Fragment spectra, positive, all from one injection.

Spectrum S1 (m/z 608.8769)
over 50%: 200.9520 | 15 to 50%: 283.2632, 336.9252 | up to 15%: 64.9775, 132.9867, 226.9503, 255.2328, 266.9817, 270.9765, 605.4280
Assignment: Likely inorganic or metal-containing ion. RT 12.0 min.

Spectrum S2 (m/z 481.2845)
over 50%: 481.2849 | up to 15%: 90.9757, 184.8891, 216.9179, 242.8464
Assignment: Composition C28H43NaO3P+; not identified further. Another ion of the same compound would help confirm this. RT 9.7 min.

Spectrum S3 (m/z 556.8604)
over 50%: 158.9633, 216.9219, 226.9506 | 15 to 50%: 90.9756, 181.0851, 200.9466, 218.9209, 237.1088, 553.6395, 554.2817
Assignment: Likely inorganic or metal-containing ion. RT 13.0 min.

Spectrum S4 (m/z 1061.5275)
over 50%: 1061.5326 [C53H82NaO20+ (precursor)] | 15 to 50%: 477.1224 | up to 15%: 127.0401, 145.0493 [C6H9O4+], 301.0889 [C11H18NaO8+], 415.1248 [C18H23O11+], 423.3620 [C30H47O+], 459.1121, 478.1266, 479.1224
Assignment: Tentatively 3-Rha(1-2)Ara(1-2)GluA-22-DDMP Soyasaponenol B (NMR), CC1=C(O)C(=O)CC(OC2CC(C)(C)CC3C4=CCC5C6(C)CCC(OC7OC(C(=O)O)C(O)C(O)C7OC7OCC(O)C(O)C7OC7OC(C)C(O)C(O)C7O)C(C)(CO)C6CCC5(C)C4(C)CCC23C)O1 or a related isomer (C53H82O20, [M+Na]+). RT 6.1 min.
Chance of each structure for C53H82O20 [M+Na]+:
- 3-Rha(1-2)Ara(1-2)GluA-22-DDMP Soyasaponenol B (NMR), CC1=C(O)C(=O)CC(OC2CC(C)(C)CC3C4=CCC5C6(C)CCC(OC7OC(C(=O)O)C(O)C(O)C7OC7OCC(O)C(O)C7OC7OC(C)C(O)C(O)C7O)C(C)(CO)C6CCC5(C)C4(C)CCC23C)O1 (0.41)
- not listed (0.59)

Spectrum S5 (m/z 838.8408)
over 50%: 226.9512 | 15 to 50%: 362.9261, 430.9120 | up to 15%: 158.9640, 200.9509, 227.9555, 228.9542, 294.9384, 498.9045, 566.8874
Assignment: Probably not a sample metabolite as such: salt cluster ion, C12H8O20F6Na11+. RT 11.9 min.

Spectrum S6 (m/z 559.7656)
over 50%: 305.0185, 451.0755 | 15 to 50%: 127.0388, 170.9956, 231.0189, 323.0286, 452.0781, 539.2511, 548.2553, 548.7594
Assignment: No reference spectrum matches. Formula: undetermined. RT 6.1 min.

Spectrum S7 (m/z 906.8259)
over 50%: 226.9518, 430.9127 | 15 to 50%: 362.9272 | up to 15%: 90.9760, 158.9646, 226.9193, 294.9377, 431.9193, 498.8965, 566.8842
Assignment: Probably not a sample metabolite as such: salt cluster ion, C13H13O26Na14+. RT 12.1 min.

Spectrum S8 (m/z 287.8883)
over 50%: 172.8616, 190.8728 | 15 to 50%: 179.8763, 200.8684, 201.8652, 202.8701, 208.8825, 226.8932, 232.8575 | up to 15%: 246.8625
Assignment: Likely inorganic or metal-containing ion. RT 13.3 min.

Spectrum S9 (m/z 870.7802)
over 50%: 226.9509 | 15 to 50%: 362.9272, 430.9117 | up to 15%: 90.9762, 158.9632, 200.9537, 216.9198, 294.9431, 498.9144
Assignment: Probably not a sample metabolite as such: salt cluster ion, C9H8O17F12P2Na5K2+. RT 12.1 min.

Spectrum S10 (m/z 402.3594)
over 50%: 283.2614 [C18H35O2+] | 15 to 50%: 284.2673, 311.2950 [C20H39O2+ loss of C3H9NO2] | up to 15%: 184.0735, 191.1149, 228.9108, 285.2611, 402.3625
Assignment: Tentatively 2-hexadecanoyloxyethyl-bis(2-hydroxyethyl)-methylazanium, CCCCCCCCCCCCCCCC(=O)OCC[N+](C)(CCO)CCO or a related isomer (C23H48NO4, [M]+). RT 7.5 min.
Chance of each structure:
- 2-hexadecanoyloxyethyl-bis(2-hydroxyethyl)-methylazanium, CCCCCCCCCCCCCCCC(=O)OCC[N+](C)(CCO)CCO as [M]+ (0.68)
- 2-[2-[2-(methylamino)ethoxy]ethoxy]ethyl hexadecanoate, CCCCCCCCCCCCCCCC(=O)OCCOCCOCCNC as [M+H]+ (0.03)
- not listed (0.29)

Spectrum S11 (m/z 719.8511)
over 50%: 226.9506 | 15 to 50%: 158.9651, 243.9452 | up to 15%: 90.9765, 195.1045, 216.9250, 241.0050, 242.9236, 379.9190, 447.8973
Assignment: Probably not a sample metabolite as such: salt cluster ion, C9H9NO21Na11+. RT 12.7 min.

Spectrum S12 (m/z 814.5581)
over 50%: 184.0724 [C5H15NO4P+] | up to 15%: 128.9522, 185.0789, 200.9526, 336.9230, 814.5529 [C44H81NO10P+ (precursor)]
Assignment: Ion formula probably C44H81NO10P+. Likely class: Glycerophospholipids. RT 8.8 min.

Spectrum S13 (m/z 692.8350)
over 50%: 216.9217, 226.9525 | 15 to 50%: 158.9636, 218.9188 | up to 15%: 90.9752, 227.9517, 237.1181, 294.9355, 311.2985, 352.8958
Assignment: Likely inorganic or metal-containing ion. RT 12.2 min.

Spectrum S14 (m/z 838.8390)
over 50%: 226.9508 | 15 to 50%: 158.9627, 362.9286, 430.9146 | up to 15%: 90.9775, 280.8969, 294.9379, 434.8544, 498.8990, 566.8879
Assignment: Probably not a sample metabolite as such: salt cluster ion, C9H8O17F12P2Na7+. RT 13.2 min.

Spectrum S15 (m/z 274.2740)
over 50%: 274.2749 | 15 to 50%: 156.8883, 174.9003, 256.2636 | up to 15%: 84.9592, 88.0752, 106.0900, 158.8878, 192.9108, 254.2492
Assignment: Composition C16H36NO2+; not identified further. RT 13.3 min.

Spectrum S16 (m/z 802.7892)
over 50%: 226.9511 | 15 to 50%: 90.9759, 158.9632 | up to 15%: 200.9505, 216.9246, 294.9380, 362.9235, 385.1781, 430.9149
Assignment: Probably not a sample metabolite as such: salt cluster ion, C9H13O20Cl2Na11K+. RT 12.2 min.

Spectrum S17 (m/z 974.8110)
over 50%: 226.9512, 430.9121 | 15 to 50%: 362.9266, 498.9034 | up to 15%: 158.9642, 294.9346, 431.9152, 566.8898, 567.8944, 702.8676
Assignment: Probably not a sample metabolite as such: salt cluster ion, C14H10O24F6Na13+. RT 12.8 min.

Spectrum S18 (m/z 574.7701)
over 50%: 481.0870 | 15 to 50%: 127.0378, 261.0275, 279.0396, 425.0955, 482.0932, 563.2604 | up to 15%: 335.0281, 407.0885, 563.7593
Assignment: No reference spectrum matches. Formula: undetermined. RT 6.1 min.

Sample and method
Source given for the study: food metagenome
Acquired on: maXis
Preparation in this study: Food powders extracted with ethanol or methanol (10x dilution); C18 reversed-phase UHPLC, Bruker maXis Impact QTOF, positive mode LC-MS/MS.
This injection: extract: methanol; material: corn-soy-whey blend; method: C18 RP-UHPLC maXis positive
Dataset: Peanut powders and RUSF
Keywords: food
